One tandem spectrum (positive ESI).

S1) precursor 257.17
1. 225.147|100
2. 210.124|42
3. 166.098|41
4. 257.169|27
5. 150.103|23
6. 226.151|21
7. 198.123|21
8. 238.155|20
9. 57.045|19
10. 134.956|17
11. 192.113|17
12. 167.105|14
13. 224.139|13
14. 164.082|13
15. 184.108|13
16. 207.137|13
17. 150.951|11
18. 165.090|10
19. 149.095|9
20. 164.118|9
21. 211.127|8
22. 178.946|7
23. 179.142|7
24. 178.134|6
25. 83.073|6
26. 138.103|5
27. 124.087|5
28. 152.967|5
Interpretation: Small ions: 57.045 C2H5N2+. Formula: undetermined. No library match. RT = 78 s

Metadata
Organism: Euphorbiaceae
Acquired on: Q-Exactive Plus
Study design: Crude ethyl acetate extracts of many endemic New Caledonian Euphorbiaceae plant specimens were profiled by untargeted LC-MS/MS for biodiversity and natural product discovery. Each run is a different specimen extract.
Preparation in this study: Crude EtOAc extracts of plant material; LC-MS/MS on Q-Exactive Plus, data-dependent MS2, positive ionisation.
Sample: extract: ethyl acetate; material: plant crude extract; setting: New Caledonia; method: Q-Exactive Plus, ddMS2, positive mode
Study: New Caledonian Euphorbiaceae part2
